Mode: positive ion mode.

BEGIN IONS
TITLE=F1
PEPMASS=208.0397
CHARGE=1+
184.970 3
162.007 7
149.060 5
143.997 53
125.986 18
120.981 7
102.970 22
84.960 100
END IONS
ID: Probably not a sample metabolite as such: calcium adduct ion, CaC7H10N3O2+. Retention time: 4.2 min.

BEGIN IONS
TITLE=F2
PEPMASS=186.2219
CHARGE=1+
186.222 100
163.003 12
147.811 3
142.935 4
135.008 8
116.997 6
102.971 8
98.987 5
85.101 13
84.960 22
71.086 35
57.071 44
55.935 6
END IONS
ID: Ion formula C12H28N+; adduct and structure open. A better scan would help confirm this. Retention time: 4.4 min.
Assigned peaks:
- m/z 57.071 C4H9+
- m/z 71.086 C5H11+
- m/z 85.101 C6H13+
- m/z 186.222 C12H28N+ (precursor)

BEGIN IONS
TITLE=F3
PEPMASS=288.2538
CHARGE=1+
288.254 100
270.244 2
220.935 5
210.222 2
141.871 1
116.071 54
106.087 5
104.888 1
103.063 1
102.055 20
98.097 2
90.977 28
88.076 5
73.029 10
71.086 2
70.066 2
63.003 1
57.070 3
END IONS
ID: [M+H]+ of C16H33NO3; probably 2-(dodecylamino)-3-hydroxybutanoic acid, CCCCCCCCCCCCNC(C(=O)O)C(C)O or a near isomer. Retention time: 4.5 min.
Ranked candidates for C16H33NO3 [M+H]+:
- 2-(dodecylamino)-3-hydroxybutanoic acid, CCCCCCCCCCCCNC(C(=O)O)C(C)O, p=0.35
- 3-[2-hydroxydodecyl(methyl)amino]propanoic acid, CCCCCCCCCCC(O)CN(C)CCC(=O)O, p=0.06
- not listed, p=0.59
Assigned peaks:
- m/z 57.070 C4H9+
- m/z 70.066 C4H8N+
- m/z 73.029 C3H5O2+
- m/z 88.076 C4H10NO+
- m/z 102.055 C4H8NO2+
- m/z 106.087 C4H12NO2+
- m/z 116.071 C5H10NO2+
- m/z 288.254 C16H34NO3+ (precursor)

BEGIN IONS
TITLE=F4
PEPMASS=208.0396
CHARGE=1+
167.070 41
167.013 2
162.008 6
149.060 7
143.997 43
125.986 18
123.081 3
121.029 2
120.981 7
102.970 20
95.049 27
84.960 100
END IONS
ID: Probably not a sample metabolite as such: calcium adduct ion, CaC7H10N3O2+. Retention time: 4.7 min.

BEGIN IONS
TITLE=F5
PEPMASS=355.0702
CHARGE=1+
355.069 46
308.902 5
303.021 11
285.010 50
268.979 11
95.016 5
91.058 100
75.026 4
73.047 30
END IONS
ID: Reads as siloxane background ion. Retention time: 4.7 min.

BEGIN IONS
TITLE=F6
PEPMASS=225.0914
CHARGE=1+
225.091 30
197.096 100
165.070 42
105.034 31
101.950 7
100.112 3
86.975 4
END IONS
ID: Tentatively methyl 2-hydroxy-2,2-diphenylacetate, COC(=O)C(O)(c1ccccc1)c1ccccc1 (C15H14O3, [M+H-H2O]+). Retention time: 4.7 min.
Ranked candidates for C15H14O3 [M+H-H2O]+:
- methyl 2-hydroxy-2,2-diphenylacetate, COC(=O)C(O)(c1ccccc1)c1ccccc1, p=0.69
- not listed, p=0.31
Assigned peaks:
- m/z 105.034 C7H5O+
- m/z 165.070 C13H9+ (C2H4O2 lost)
- m/z 197.096 C14H13O+ (CO lost)
- m/z 225.091 C15H13O2+ (precursor)

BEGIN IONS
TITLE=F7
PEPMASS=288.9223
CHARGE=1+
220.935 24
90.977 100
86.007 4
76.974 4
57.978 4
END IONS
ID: Reads as inorganic or metal-containing ion. Retention time: 4.9 min.

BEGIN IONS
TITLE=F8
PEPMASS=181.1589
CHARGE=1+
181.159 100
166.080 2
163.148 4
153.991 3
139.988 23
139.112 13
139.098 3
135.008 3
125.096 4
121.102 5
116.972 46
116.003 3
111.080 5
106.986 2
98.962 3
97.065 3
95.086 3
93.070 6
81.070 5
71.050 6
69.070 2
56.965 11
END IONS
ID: C12H21O+; most likely C12H20O as [M+H]+. No structure assigned. Retention time: 5.0 min.

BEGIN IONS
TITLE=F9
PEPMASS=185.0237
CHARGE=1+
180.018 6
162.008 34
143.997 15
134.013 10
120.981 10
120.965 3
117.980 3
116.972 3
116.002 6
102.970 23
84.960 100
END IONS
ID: Probably not a sample metabolite as such: calcium adduct ion, CaC5H9N2O3+. Retention time: 5.3 min.

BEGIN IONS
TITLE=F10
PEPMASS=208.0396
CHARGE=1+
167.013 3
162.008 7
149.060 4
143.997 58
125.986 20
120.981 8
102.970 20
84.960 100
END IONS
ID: Probably not a sample metabolite as such: calcium adduct ion, CaC7H10N3O2+. Retention time: 5.3 min.

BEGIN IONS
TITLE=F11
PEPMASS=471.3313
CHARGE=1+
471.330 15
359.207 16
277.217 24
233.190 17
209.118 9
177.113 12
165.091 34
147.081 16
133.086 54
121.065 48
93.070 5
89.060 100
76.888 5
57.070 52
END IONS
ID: [M+H]+ of C26H46O7, probably CC(C)(C)CC(C)(C)c1ccc(OCCOCCOCCOCCOCCOCCO)cc1. Likely class: Benzene and substituted derivatives. Retention time: 5.4 min.
Ranked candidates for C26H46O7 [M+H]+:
- CC(C)(C)CC(C)(C)c1ccc(OCCOCCOCCOCCOCCOCCO)cc1, p=0.77
- not listed, p=0.23
Assigned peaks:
- m/z 57.070 C4H9+
- m/z 93.070 C7H9+
- m/z 121.065 C8H9O+
- m/z 147.081 C10H11O+
- m/z 165.091 C10H13O2+
- m/z 209.118 C12H17O3+
- m/z 233.190 C16H25O+
- m/z 277.217 C18H29O2+
- m/z 359.207 C18H31O7+
- m/z 471.330 C26H47O7+ (precursor)

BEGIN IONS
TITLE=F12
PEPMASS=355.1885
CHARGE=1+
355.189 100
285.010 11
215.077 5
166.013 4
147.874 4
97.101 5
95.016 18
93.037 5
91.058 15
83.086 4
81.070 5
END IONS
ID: Not annotated. Retention time: 5.5 min.

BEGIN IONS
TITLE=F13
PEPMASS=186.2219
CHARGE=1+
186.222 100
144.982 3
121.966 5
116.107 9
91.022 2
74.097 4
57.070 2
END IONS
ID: Ion formula probably C12H28N+. Retention time: 7.1 min.

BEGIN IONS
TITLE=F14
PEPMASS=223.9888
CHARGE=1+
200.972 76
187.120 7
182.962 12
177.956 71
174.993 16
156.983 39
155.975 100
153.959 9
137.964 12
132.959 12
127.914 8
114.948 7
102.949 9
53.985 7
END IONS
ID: Reads as inorganic or metal-containing ion. Retention time: 7.2 min.

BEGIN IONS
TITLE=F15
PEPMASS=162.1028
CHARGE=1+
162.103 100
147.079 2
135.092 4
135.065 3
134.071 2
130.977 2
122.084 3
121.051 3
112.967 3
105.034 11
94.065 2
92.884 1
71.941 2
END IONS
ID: Mass differences fit HCN to 135.092, C2H4 to 134.071. Retention time: 7.4 min.

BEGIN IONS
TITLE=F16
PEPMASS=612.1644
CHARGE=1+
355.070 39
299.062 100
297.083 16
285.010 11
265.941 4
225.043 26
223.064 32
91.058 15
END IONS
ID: Reads as siloxane background ion. Retention time: 7.5 min.

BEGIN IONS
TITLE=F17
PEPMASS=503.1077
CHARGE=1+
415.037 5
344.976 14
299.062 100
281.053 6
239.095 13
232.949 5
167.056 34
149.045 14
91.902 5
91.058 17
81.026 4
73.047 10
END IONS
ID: Reads as siloxane background ion. Retention time: 7.6 min.

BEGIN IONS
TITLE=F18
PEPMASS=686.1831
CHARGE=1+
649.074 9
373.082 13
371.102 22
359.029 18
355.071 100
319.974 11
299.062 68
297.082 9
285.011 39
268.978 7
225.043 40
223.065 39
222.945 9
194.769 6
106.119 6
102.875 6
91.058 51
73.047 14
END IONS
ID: Reads as siloxane background ion. Retention time: 7.8 min.

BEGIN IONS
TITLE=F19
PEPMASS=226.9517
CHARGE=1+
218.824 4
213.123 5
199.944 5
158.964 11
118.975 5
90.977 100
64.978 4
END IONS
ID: Reads as inorganic or metal-containing ion. Retention time: 8.2 min.

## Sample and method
Mass spectrometer: Q Exactive
Run type: blank
Dataset: Bacteriophage
